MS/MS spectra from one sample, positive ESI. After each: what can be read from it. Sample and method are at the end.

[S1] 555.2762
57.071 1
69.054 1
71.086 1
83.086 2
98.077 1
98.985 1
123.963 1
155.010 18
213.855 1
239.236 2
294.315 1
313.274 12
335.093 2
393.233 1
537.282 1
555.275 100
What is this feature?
Tentative composition C26H44NaO11+. This scan alone may not settle the call. It comes off at 6.1 min.
Fragment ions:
  555.275 precursor
  313.274 C19H37O3+
  239.236 C16H31O+
  83.086 C6H11+
  71.086 C5H11+
  57.071 C4H9+

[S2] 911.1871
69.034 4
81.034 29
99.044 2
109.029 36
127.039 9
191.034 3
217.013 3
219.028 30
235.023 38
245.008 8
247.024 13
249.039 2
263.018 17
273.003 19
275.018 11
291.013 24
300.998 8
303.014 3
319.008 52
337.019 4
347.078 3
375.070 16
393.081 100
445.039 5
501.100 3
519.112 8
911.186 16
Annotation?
By mass alone: 109.029 C6H5O2+, 81.034 C5H5O+. It comes off at 6.2 min.

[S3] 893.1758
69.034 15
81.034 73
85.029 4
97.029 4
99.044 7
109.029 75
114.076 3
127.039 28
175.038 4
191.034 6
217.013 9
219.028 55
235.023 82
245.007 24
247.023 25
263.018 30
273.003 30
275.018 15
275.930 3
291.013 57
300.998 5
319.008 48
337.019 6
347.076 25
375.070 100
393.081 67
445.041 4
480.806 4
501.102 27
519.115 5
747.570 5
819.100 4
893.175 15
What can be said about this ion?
Tentative composition C42H37O22+. It comes off at 6.2 min.
Fragment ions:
  893.175 precursor
  519.115 C24H23O13+
  501.102 C24H21O12+
  393.081 C18H17O10+
  375.070 C18H15O9+
  347.076 C17H15O8+
  337.019 C14H9O10+
  291.013 C13H7O8+
  275.018 C13H7O7+
  263.018 C12H7O7+
  247.023 C12H7O6+
  235.023 C11H7O6+
  219.028 C11H7O5+
  191.034 C10H7O4+
  109.029 C6H5O2+
  99.044 C5H7O2+
  97.029 C5H5O2+
  85.029 C4H5O2+
  81.034 C5H5O+
  69.034 C4H5O+

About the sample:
Organism or sample type: Acer saccharum
Mass spectrometer: Orbitrap Fusion
Sample: material: leaf; setting: botanical garden, adult live plants
Title: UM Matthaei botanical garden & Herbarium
